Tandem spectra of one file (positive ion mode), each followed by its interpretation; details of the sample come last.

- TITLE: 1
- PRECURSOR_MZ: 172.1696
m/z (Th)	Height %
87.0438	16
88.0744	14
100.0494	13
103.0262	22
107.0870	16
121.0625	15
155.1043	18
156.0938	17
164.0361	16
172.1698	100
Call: The ion is C10H22NO+. A better scan would help confirm this. Retention time: 5.0 min.

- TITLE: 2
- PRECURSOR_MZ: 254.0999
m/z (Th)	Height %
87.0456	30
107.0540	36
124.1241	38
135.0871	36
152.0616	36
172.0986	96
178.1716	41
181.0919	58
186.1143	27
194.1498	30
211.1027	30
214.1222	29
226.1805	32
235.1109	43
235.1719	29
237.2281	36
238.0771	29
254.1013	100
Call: Unknown. Retention time: 5.1 min.

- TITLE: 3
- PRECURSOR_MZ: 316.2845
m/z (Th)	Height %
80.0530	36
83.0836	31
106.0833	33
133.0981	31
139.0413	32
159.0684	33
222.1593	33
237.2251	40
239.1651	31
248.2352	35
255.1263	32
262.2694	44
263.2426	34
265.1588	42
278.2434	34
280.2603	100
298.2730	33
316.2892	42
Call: Ion formula probably C18H38NO3+. Much of the strong signal is not assigned to this ion. Retention time: 5.1 min.

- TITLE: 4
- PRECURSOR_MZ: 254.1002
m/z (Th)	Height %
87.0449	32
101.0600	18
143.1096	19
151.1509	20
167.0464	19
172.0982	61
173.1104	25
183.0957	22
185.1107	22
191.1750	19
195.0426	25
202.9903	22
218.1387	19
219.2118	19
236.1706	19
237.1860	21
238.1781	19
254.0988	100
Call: Fragments with one fitting formula: 101.0600 C5H9O2+, 87.0449 C4H7O2+. Retention time: 5.1 min.

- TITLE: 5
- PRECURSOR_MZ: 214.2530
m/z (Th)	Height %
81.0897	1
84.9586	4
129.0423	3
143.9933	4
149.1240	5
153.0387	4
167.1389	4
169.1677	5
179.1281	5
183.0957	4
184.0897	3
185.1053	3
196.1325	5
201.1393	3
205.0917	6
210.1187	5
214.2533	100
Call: Ion formula probably C14H32N+. Retention time: 5.1 min.

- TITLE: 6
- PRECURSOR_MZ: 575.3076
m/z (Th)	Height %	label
107.0931	25
153.0916	35	C9H13O2+
157.0845	25
171.0988	49
189.1090	28
213.1129	56	C11H17O4+
227.1278	100	C12H19O4+
294.2376	23
338.3377	28
387.2025	69	C19H31O8+ loss of C9H16O4
397.2207	24	C21H33O7+ loss of C7H14O5
401.2157	31	C20H33O8+ loss of C8H14O4
415.2339	44	C21H35O8+ loss of C7H12O4
416.3703	44
521.2737	25	C28H41O9+ loss of 3 H2O
539.2862	34	C28H43O10+ loss of 2 H2O
557.2924	42	C28H45O11+ loss of H2O
557.3386	27
Call: Ion formula probably C28H47O12+. A better scan would help confirm this. Retention time: 5.1 min.

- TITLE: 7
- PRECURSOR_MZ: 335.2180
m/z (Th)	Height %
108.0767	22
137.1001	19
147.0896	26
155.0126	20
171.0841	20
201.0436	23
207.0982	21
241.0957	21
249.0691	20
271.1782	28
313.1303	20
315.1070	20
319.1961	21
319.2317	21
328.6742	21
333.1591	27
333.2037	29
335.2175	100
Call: Ion formula probably C18H32NaO4+. A better scan would help confirm this. Much of the strong signal is not assigned to this ion. Retention time: 5.1 min.

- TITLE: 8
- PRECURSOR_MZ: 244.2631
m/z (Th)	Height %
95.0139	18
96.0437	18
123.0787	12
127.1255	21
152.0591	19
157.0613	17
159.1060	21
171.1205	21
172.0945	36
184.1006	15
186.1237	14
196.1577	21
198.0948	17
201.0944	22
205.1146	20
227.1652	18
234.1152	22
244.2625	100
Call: Ion formula probably C15H34NO+. A better scan would help confirm this. Much of the strong signal is not assigned to this ion. Retention time: 5.1 min.

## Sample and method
Organism or sample type: Homo sapiens
MS platform: maXis
Preparation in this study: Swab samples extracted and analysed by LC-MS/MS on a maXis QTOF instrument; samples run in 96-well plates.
Sample metadata: material: skin of right hand
Data set: Amazon skin and environmental samples
